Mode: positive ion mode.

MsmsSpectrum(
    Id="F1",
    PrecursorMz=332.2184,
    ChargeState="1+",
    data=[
    (86.0966,100,"C5H12N+"),
    (185.1650,56,"C10H21N2O+"),
    (72.0811,30,"C4H10N+"),
    (213.1599,24,"C11H21N2O2+"),
    (199.1807,11,"C11H23N2O+"),
    (70.0655,5,"C4H8N+"),
    (120.0808,4,"C8H10N+"),
    (219.1349,4),
    (201.1238,3),
    (120.0655,3)
]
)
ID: Likely formula C15H29N3O5 ([M+H]+, ion C15H30N3O5+). Likely class: Polypeptides. Observed at 104 s.
Structure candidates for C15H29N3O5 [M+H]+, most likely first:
Ile-Ile-Ser, CCC(C)C(N)C(=O)NC(C(=O)NC(CO)C(=O)O)C(C)CC 0.09
Ile-Leu-Ser, CCC(C)C(N)C(=O)NC(CC(C)C)C(=O)NC(CO)C(=O)O 0.08
Leu-Ile-Ser, CCC(C)C(NC(=O)C(N)CC(C)C)C(=O)NC(CO)C(=O)O 0.07
Leu-Leu-Ser, CC(C)CC(N)C(=O)NC(CC(C)C)C(=O)NC(CO)C(=O)O 0.05
not listed 0.71

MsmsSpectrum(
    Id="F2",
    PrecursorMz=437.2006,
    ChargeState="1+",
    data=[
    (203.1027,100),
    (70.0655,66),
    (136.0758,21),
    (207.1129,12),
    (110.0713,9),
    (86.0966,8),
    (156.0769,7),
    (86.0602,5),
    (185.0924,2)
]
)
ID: Fragments with one fitting formula: 156.0769 C6H10N3O2+, 136.0758 C8H10NO+, 110.0713 C5H8N3+, 86.0966 C5H12N+, 86.0602 C4H8NO+, 70.0655 C4H8N+. Candidate ion formulas, none certain: C18H30N4NaO7+ (score 0.09, explains 98%). Observed at 105 s.

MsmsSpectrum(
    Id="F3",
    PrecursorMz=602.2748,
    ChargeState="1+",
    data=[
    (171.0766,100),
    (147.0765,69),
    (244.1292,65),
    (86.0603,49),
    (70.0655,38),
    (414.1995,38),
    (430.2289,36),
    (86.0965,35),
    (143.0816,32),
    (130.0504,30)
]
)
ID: Fragments with one fitting formula: 171.0766 C7H11N2O3+, 147.0765 C5H11N2O3+, 143.0816 C6H11N2O2+, 130.0504 C5H8NO3+, 86.0965 C5H12N+, 86.0603 C4H8NO+, 70.0655 C4H8N+. Observed at 106 s.

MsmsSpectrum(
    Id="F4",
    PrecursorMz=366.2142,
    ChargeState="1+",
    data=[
    (251.1505,100,"C12H19N4O2+"),
    (223.1556,79,"C11H19N4O+"),
    (110.0714,70,"C5H8N3+"),
    (178.1341,24,"C10H16N3+"),
    (70.0655,16,"C4H8N+"),
    (86.0967,10,"C5H12N+"),
    (366.2144,10,"C17H28N5O4+ precursor"),
    (138.0663,9,"C6H8N3O+"),
    (116.0708,8,"C5H10NO2+"),
    (206.1290,6,"C11H16N3O+")
]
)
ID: Likely formula C17H27N5O4 ([M+H]+, ion C17H28N5O4+). Observed at 110 s.
Structure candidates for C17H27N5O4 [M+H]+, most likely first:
CCC(C)C(NC(=O)C(N)Cc1cnc[nH]1)C(=O)N1CCCC1C(=O)O 0.17
CC(C)CC(NC(=O)C(N)Cc1cnc[nH]1)C(=O)N1CCCC1C(=O)O 0.16
not listed 0.67

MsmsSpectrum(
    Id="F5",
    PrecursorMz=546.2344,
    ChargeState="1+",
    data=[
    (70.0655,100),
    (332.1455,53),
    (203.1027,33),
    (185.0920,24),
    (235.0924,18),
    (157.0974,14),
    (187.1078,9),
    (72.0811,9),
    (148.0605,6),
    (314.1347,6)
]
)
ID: Fragments with one fitting formula: 157.0974 C7H13N2O2+, 148.0605 C5H10NO4+, 72.0811 C4H10N+, 70.0655 C4H8N+. Observed at 111 s.

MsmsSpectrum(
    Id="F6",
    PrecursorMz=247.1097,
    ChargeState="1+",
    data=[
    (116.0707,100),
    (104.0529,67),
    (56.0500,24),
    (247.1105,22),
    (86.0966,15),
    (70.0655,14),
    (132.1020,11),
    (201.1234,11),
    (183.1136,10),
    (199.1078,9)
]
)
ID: Fragments with one fitting formula: 132.1020 C6H14NO2+, 116.0707 C5H10NO2+, 86.0966 C5H12N+, 70.0655 C4H8N+, 56.0500 C3H6N+. Observed at 111 s.

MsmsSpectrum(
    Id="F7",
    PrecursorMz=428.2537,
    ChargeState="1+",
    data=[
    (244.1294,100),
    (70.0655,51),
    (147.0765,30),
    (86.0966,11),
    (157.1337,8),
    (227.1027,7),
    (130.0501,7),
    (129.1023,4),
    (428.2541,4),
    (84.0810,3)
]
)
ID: Fragments with one fitting formula: 157.1337 C8H17N2O+, 147.0765 C5H11N2O3+, 130.0501 C5H8NO3+, 86.0966 C5H12N+, 70.0655 C4H8N+. Observed at 112 s.

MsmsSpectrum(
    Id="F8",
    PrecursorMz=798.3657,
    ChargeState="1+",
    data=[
    (70.0655,100,"C4H8N+"),
    (187.1081,51,"C8H15N2O3+"),
    (127.0865,49,"C6H11N2O+"),
    (155.0818,33,"C7H11N2O2+"),
    (454.2303,24),
    (86.0601,15,"C4H8NO+"),
    (268.1299,13),
    (159.0766,11,"C6H11N2O3+"),
    (270.1081,9,"C11H16N3O5+"),
    (357.1797,9)
]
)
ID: Tentative composition C33H52N9O14+. Observed at 112 s.

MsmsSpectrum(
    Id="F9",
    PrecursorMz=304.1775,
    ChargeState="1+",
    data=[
    (304.1771,100,"C15H22N5O2+ precursor"),
    (245.1287,86,"C14H17N2O2+ (loss of CH5N3)"),
    (217.1338,26,"C13H17N2O+ (loss of C2H5N3O)"),
    (287.1507,15,"C15H19N4O2+ (loss of NH3)"),
    (86.0966,9,"C5H12N+"),
    (145.0972,9,"C6H13N2O2+"),
    (70.0655,8,"C4H8N+"),
    (173.0925,6),
    (244.1443,6,"C14H18N3O+ (loss of CH4N2O)"),
    (98.0602,6,"C5H8NO+")
]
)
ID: [M+H]+ of C15H21N5O2; probably N=C(N)NCCCC1NC(=O)C(Cc2ccccc2)NC1=O or a near isomer. Likely class: Carboxylic acids and derivatives. Observed at 113 s.
Structure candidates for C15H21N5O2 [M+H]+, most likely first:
N=C(N)NCCCC1NC(=O)C(Cc2ccccc2)NC1=O 0.74
not listed 0.26

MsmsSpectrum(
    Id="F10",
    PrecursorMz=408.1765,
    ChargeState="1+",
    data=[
    (70.0655,100,"C4H8N+"),
    (245.1135,92,"C10H17N2O5+"),
    (136.0759,32,"C8H10NO+"),
    (233.1289,13,"C13H17N2O2+"),
    (408.1764,11,"C19H26N3O7+ precursor"),
    (261.1238,9,"C14H17N2O3+"),
    (148.0608,7,"C5H10NO4+"),
    (86.0965,4),
    (227.1031,3),
    (84.0446,3)
]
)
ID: [M+H]+ of C19H25N3O7; probably Tyr-Pro-Glu, NC(Cc1ccc(O)cc1)C(=O)N1CCCC1C(=O)NC(CCC(=O)O)C(=O)O or a near isomer. Observed at 114 s.
Structure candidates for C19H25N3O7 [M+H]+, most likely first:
Tyr-Pro-Glu, NC(Cc1ccc(O)cc1)C(=O)N1CCCC1C(=O)NC(CCC(=O)O)C(=O)O 0.77
not listed 0.23

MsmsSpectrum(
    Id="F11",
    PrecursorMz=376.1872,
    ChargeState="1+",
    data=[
    (116.0707,100,"C5H10NO2+"),
    (86.0966,81,"C5H12N+"),
    (132.1020,49,"C6H14NO2+"),
    (70.0655,48,"C4H8N+"),
    (167.0816,29,"C8H11N2O2+"),
    (185.0921,24,"C8H13N2O3+"),
    (56.0500,20,"C3H6N+"),
    (181.0608,17,"C8H9N2O3+"),
    (233.0954,16,"C17H13O+"),
    (84.0446,16,"C4H6NO+")
]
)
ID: Tentative composition C19H26N3O5+. A better scan would help confirm this. Observed at 119 s.
Structure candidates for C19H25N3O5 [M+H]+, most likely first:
Pro-Tyr-Pro, O=C(NC(Cc1ccc(O)cc1)C(=O)N1CCCC1C(=O)O)C1CCCN1 0.35
not listed 0.65

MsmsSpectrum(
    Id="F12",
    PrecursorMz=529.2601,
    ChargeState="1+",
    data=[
    (70.0655,100,"C4H8N+"),
    (373.1722,74,"C15H25N4O7+"),
    (155.0817,43,"C7H11N2O2+"),
    (284.1244,26,"C12H18N3O5+"),
    (201.0869,22,"C8H13N2O4+"),
    (127.0866,16,"C6H11N2O+"),
    (187.0716,15,"C7H11N2O4+"),
    (129.1022,9,"C6H13N2O+"),
    (159.0768,7,"C6H11N2O3+"),
    (187.1075,6,"C8H15N2O3+")
]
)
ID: Likely formula C22H36N6O9 ([M+H]+, ion C22H37N6O9+). Observed at 119 s.

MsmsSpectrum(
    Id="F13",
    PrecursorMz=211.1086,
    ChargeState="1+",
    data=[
    (211.1079,100,"C10H15N2O3+ precursor"),
    (141.1023,68,"C7H13N2O+ (loss of C3H2O2)"),
    (70.0655,25,"C4H8N+"),
    (169.0972,19,"C8H13N2O2+ (loss of C2H2O)"),
    (85.0398,17,"C3H5N2O+"),
    (72.0811,17,"C4H10N+"),
    (113.1072,17,"C6H13N2+ (loss of C4H2O3)"),
    (86.0966,13,"C5H12N+"),
    (183.1129,13,"C9H15N2O2+ (loss of CO)"),
    (113.0346,9,"C4H5N2O2+ (loss of C6H10O)")
]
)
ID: [M+H]+ of C10H14N2O3; a weak lead is Cyclic-Pro-hyp, O=C1C2CC(O)CN2C(=O)C2CCCN12 or something close to it. Observed at 119 s.
Structure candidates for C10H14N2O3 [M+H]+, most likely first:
Cyclic-Pro-hyp, O=C1C2CC(O)CN2C(=O)C2CCCN12 0.66
not listed 0.34

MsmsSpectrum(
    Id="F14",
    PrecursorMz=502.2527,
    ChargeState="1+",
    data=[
    (143.1180,100,"C7H15N2O+"),
    (86.0966,47,"C5H12N+"),
    (225.0871,29,"C10H13N2O4+"),
    (86.0602,19,"C4H8NO+"),
    (367.1975,17),
    (171.0765,16,"C7H11N2O3+"),
    (75.0556,16,"C2H7N2O+"),
    (70.0655,14,"C4H8N+"),
    (171.1129,10,"C8H15N2O2+"),
    (187.1080,9,"C8H15N2O3+")
]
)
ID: Tentative composition C21H36N5O9+. Observed at 120 s.

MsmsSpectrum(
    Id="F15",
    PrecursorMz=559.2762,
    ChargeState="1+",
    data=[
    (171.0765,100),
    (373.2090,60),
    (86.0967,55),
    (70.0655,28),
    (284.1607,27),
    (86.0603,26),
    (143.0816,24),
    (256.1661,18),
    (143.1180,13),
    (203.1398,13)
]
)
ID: Fragments with one fitting formula: 171.0765 C7H11N2O3+, 143.1180 C7H15N2O+, 143.0816 C6H11N2O2+, 86.0967 C5H12N+, 86.0603 C4H8NO+, 70.0655 C4H8N+. Candidate ion formulas, none certain: C28H39N4O8+ (score 0.08, explains 92%). Observed at 121 s.

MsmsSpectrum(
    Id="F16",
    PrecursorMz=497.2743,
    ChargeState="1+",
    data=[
    (155.0817,100,"C7H11N2O2+"),
    (127.0867,91,"C6H11N2O+"),
    (70.0655,75,"C4H8N+"),
    (187.1078,70,"C8H15N2O3+"),
    (244.1287,39,"C10H18N3O4+"),
    (497.2714,15,"C22H37N6O7+ precursor"),
    (236.1398,13,"C12H18N3O2+"),
    (72.0811,11,"C4H10N+"),
    (169.1343,10,"C9H17N2O+"),
    (254.1496,9,"C12H20N3O3+")
]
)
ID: [M+H]+ of C22H36N6O7; a weak lead is CC(NC(=O)C1CCCN1C(=O)CNC(=O)C(NC(=O)C1CCCN1C(=O)CN)C(C)C)C(=O)O or something close to it. Observed at 126 s.
Structure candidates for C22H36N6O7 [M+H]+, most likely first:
CC(NC(=O)C1CCCN1C(=O)CNC(=O)C(NC(=O)C1CCCN1C(=O)CN)C(C)C)C(=O)O 0.69
not listed 0.31

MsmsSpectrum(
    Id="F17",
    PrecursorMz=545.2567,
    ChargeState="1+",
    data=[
    (375.1514,100,"C14H23N4O8+"),
    (171.0767,85,"C7H11N2O3+"),
    (86.0602,60,"C4H8NO+"),
    (70.0655,54,"C4H8N+"),
    (230.1140,53,"C9H16N3O4+"),
    (86.0966,50,"C5H12N+"),
    (242.1136,41,"C10H16N3O4+"),
    (143.0819,40,"C6H11N2O2+"),
    (143.1182,16,"C7H15N2O+"),
    (129.0661,13,"C5H9N2O2+")
]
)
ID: Likely formula C22H36N6O10 ([M+H]+, ion C22H37N6O10+). A better scan would help confirm this. Observed at 127 s.

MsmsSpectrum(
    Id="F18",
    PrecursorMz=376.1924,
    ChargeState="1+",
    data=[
    (70.0655,100,"C4H8N+"),
    (116.0707,71,"C5H10NO2+"),
    (233.1288,48,"C13H17N2O2+"),
    (86.0966,47,"C5H12N+"),
    (312.1922,41,"C15H26N3O4+ (loss of CH4OS)"),
    (229.1551,36,"C11H21N2O3+"),
    (56.0501,30,"C3H6N+"),
    (376.1900,30,"C16H30N3O5S+ precursor"),
    (267.1343,26,"C13H19N2O4+"),
    (155.0816,25,"C7H11N2O2+")
]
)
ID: Likely formula C16H29N3O5S ([M+H]+, ion C16H30N3O5S+). Observed at 128 s.

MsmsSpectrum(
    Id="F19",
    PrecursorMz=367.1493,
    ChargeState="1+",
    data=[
    (229.0975,100,"C13H13N2O2+"),
    (188.0707,77,"C11H10NO2+"),
    (349.1399,44,"C17H21N2O6+ (loss of H2O)"),
    (332.1143,38,"C17H18NO6+ (loss of H2O + NH3)"),
    (146.0600,36,"C9H8NO+"),
    (156.0813,28,"C11H10N+"),
    (144.0807,26,"C10H10N+"),
    (258.1132,22,"C15H16NO3+"),
    (276.1235,18,"C15H18NO4+ (loss of C2H5NO3)"),
    (70.0655,18,"C4H8N+")
]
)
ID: [M+H]+ of C17H22N2O7; probably 1-beta-D-Glucopyranosyl-L-tryptophan, NC(Cc1cn(C2OC(CO)C(O)C(O)C2O)c2ccccc12)C(=O)O or a near isomer. Observed at 129 s.
Structure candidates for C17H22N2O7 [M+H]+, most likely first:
Tryptophan 2-C-mannoside, NC(Cc1c(C2OC(CO)C(O)C(O)C2O)[nH]c2ccccc12)C(=O)O 0.30
1-beta-D-Glucopyranosyl-L-tryptophan, NC(Cc1cn(C2OC(CO)C(O)C(O)C2O)c2ccccc12)C(=O)O 0.22
O=C(O)C1Cc2c([nH]c3ccccc23)C(C(O)C(O)C(O)C(O)CO)N1 0.03
not listed 0.45

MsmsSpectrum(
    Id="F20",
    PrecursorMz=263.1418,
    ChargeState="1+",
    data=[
    (86.0966,100,"C5H12N+"),
    (70.0655,28,"C4H8N+"),
    (157.1338,15,"C8H17N2O+"),
    (150.0586,15,"C5H12NO2S+"),
    (263.1410,10,"C11H23N2O3S+ precursor"),
    (244.1660,5),
    (116.0709,5,"C5H10NO2+"),
    (104.0530,5,"C4H10NS+"),
    (84.0809,4),
    (169.1339,3)
]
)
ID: Likely formula C11H22N2O3S ([M+H]+, ion C11H23N2O3S+). Observed at 129 s.
Structure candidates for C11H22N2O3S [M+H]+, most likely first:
Leu-met, CSCCC(NC(=O)C(N)CC(C)C)C(=O)O 0.17
H-Ile-Met-OH, CCC(C)C(N)C(=O)NC(CCSC)C(=O)O 0.07
not listed 0.76

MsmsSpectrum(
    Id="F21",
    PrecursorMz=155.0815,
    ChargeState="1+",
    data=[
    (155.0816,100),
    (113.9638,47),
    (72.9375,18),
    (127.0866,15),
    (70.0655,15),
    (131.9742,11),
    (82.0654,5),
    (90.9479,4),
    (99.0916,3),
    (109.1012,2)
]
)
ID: Ion formula C7H11N2O2+; adduct and structure open. Observed at 131 s.

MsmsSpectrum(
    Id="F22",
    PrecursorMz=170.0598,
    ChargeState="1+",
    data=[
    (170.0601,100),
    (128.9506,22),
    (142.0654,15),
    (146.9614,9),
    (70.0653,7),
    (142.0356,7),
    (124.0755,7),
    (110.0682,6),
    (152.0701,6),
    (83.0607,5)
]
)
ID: Tentatively Indoleacrylic acid, O=C(O)C=Cc1c[nH]c2ccccc12 (C11H9NO2, [M+H-H2O]+). Observed at 132 s.

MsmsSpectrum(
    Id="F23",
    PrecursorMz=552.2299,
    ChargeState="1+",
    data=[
    (203.1028,100,"C8H15N2O4+"),
    (136.0759,64,"C8H10NO+"),
    (70.0656,53,"C4H8N+"),
    (159.0765,4),
    (187.0717,3),
    (110.0712,2)
]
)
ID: [M+H]+ of C24H33N5O10; a weak lead is CC(NC(=O)C(N)CC(=O)O)C(=O)NC(Cc1ccc(O)cc1)C(=O)N1CCCC1C(=O)NC(CO)C(=O)O or something close to it. Likely class: Polypeptides. Observed at 136 s.
Structure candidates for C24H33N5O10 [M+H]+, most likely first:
CC(NC(=O)C(N)CC(=O)O)C(=O)NC(Cc1ccc(O)cc1)C(=O)N1CCCC1C(=O)NC(CO)C(=O)O 0.24
NCC(=O)NC(CCC(=O)O)C(=O)NC(Cc1ccc(O)cc1)C(=O)N1CCCC1C(=O)NC(CO)C(=O)O (in silico) 0.03
not listed 0.73

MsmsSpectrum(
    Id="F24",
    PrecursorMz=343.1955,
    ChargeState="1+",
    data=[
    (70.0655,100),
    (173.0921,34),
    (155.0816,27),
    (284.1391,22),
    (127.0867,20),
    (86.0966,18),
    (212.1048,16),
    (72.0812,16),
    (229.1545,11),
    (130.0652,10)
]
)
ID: Fragments with one fitting formula: 173.0921 C7H13N2O3+, 130.0652 C9H8N+, 127.0867 C6H11N2O+, 86.0966 C5H12N+, 72.0812 C4H10N+, 70.0655 C4H8N+. Observed at 138 s.

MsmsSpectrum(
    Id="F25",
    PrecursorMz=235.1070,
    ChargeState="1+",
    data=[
    (136.0758,100,"C8H10NO+ (loss of C4H5NO2)"),
    (107.0492,73,"C7H7O+"),
    (129.0659,29,"C5H9N2O2+"),
    (235.1050,28),
    (207.1127,18,"C11H15N2O2+ (loss of CO)"),
    (162.0914,6,"C10H12NO+ (loss of C2H3NO2)"),
    (86.0966,6),
    (190.0862,4,"C11H12NO2+ (loss of CH3NO)"),
    (147.0442,3),
    (164.0705,3)
]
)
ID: [M+H]+ of C12H14N2O3; a weak lead is cyclo(L-Tyr-Ala), CC1NC(=O)C(Cc2ccc(O)cc2)NC1=O or something close to it. Observed at 144 s.
Structure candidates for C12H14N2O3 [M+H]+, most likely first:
cyclo(L-Tyr-Ala), CC1NC(=O)C(Cc2ccc(O)cc2)NC1=O 0.69
CC(O)C1=NC(Cc2ccc(O)cc2)C(=O)N1 (in silico) 0.03
not listed 0.28

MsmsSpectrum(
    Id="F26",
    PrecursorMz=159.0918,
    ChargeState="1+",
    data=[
    (159.0919,100,"C10H11N2+ precursor"),
    (132.0809,54,"C9H10N+ (loss of HCN)"),
    (117.9594,12),
    (130.0652,10,"C9H8N+ (loss of CH3N)"),
    (142.0657,9,"C10H8N+ (loss of NH3)"),
    (128.9506,7),
    (55.9349,5),
    (76.9332,4),
    (135.9449,3),
    (113.0597,2)
]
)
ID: Tentative composition C10H11N2+. The call may need more than this one scan. Observed at 145 s.
Structure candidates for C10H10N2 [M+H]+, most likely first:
1,2,3,4-tetrahydropyrrolo[2,3-b]indole, c1ccc2c3c([nH]c2c1)NCC3 0.11
not listed 0.89

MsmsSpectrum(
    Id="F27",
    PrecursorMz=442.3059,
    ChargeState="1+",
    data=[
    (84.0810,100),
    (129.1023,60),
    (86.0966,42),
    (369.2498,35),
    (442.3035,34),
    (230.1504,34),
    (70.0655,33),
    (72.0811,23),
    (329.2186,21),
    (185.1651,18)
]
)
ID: Fragments with one fitting formula: 129.1023 C6H13N2O+, 86.0966 C5H12N+, 84.0810 C5H10N+, 72.0811 C4H10N+, 70.0655 C4H8N+. Observed at 148 s.

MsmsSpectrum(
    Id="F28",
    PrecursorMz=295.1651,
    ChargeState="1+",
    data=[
    (86.0966,100,"C5H12N+"),
    (136.0758,42,"C8H10NO+"),
    (182.0813,14,"C9H12NO3+"),
    (295.1657,8,"C15H23N2O4+ precursor"),
    (165.0548,5,"C9H9O3+"),
    (120.0808,2)
]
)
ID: [M+H]+ of C15H22N2O4; a weak lead is H-Leu-Tyr-OH, CC(C)CC(N)C(=O)NC(Cc1ccc(O)cc1)C(=O)O or something close to it. Observed at 148 s.
Structure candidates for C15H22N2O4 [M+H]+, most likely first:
H-Leu-Tyr-OH, CC(C)CC(N)C(=O)NC(Cc1ccc(O)cc1)C(=O)O 0.65
Ile-Tyr, CCC(C)C(N)C(=O)NC(Cc1ccc(O)cc1)C(=O)O 0.11
not listed 0.24

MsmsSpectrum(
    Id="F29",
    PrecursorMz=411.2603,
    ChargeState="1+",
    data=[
    (213.1234,100,"C10H17N2O3+"),
    (70.0655,35,"C4H8N+"),
    (116.0706,14,"C5H10NO2+"),
    (72.0811,9,"C4H10N+"),
    (171.1494,6,"C9H19N2O+"),
    (199.1441,2)
]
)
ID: [M+H]+ of C20H34N4O5; probably CC(C)C(N)C(=O)NC(C(=O)N1CCCC1C(=O)N1CCCC1C(=O)O)C(C)C or a near isomer. Observed at 152 s.
Structure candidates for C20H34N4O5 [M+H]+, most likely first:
CC(C)C(N)C(=O)NC(C(=O)N1CCCC1C(=O)N1CCCC1C(=O)O)C(C)C 0.76
not listed 0.24

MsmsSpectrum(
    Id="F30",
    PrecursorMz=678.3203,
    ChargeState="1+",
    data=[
    (244.1296,100,"C10H18N3O4+"),
    (304.1045,70),
    (235.0826,55,"C10H11N4O3+"),
    (70.0655,42,"C4H8N+"),
    (322.1154,40),
    (147.0766,34,"C5H11N2O3+"),
    (435.1967,15),
    (130.0503,14,"C5H8NO3+"),
    (407.2043,12),
    (217.0724,11,"C10H9N4O2+")
]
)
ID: Tentative composition C29H44N9O10+. Observed at 152 s.

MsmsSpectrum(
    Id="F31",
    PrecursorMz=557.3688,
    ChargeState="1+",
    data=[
    (129.1024,100,"C6H13N2O+"),
    (84.0810,81,"C5H10N+"),
    (230.1500,68,"C10H20N3O3+"),
    (442.3043,46),
    (329.2188,43,"C15H29N4O4+"),
    (116.0708,39,"C5H10NO2+"),
    (70.0656,32,"C4H8N+"),
    (86.0965,32,"C5H12N+"),
    (369.2498,27,"C18H33N4O4+"),
    (256.1655,20,"C12H22N3O3+")
]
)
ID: [M+H]+ of C26H48N6O7; a weak lead is CCC(C)C(NC(=O)C(NC(=O)C(CCCCN)NC(=O)C(N)C(C)O)C(C)C)C(=O)N1CCCC1C(=O)O or something close to it. Observed at 152 s.
Structure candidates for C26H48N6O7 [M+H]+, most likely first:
CCC(C)C(NC(=O)C(NC(=O)C(CCCCN)NC(=O)C(N)C(C)O)C(C)C)C(=O)N1CCCC1C(=O)O 0.14
not listed 0.86

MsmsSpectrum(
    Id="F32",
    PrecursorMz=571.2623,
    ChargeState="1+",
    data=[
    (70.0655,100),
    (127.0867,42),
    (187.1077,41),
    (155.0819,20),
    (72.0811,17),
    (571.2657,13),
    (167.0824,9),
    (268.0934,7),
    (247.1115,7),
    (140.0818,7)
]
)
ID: Fragments with one fitting formula: 155.0819 C7H11N2O2+, 140.0818 C6H10N3O+, 127.0867 C6H11N2O+, 72.0811 C4H10N+, 70.0655 C4H8N+. Observed at 155 s.

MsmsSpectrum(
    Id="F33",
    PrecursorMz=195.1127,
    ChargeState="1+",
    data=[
    (195.1130,100,"C10H15N2O2+ precursor"),
    (70.0655,34,"C4H8N+"),
    (98.0601,11,"C5H8NO+ (loss of C5H7NO)"),
    (89.0599,3),
    (153.9791,3),
    (138.0662,2),
    (109.9892,2),
    (130.9630,2),
    (133.0865,1),
    (167.0700,1)
]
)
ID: [M+H]+ of C10H14N2O2; a weak lead is O=C1C2CCCN2C(=O)C2CCCN12 or something close to it. Observed at 161 s.
Structure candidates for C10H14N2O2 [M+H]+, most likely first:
O=C1C2CCCN2C(=O)C2CCCN12 0.61
C=CCC1NC(=O)C2CCCN2C1=O 0.04
not listed 0.35

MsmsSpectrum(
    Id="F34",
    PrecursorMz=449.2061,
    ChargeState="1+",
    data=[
    (104.0529,100,"C4H10NS+"),
    (116.0708,58,"C5H10NO2+"),
    (185.0920,52,"C8H13N2O3+"),
    (188.0708,35,"C11H10NO2+"),
    (247.1114,31,"C10H19N2O3S+"),
    (56.0500,29,"C3H6N+"),
    (203.1024,26,"C8H15N2O4+"),
    (316.1342,24,"C15H24O5S+•"),
    (70.0655,23,"C4H8N+"),
    (130.0862,15,"C6H12NO2+")
]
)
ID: [M+H]+ of C18H32N4O7S; a weak lead is CSCCC(NC(=O)C(NC(=O)C(N)C(C)O)C(C)O)C(=O)N1CCCC1C(=O)O or something close to it. Observed at 161 s.
Structure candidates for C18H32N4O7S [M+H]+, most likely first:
CSCCC(NC(=O)C(NC(=O)C(N)C(C)O)C(C)O)C(=O)N1CCCC1C(=O)O 0.55
not listed 0.45

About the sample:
Organism or sample type: Bacteroides thetaiotaomicron
Instrument: Q Exactive
Sample: method: C18 reverse phase, positive mode, Q Exactive; extract: C18 SPE, methanol-water (1:1); time: 0 h; treatment: Ketchup extract; strain: VPI-5482; medium: PSB
Dataset: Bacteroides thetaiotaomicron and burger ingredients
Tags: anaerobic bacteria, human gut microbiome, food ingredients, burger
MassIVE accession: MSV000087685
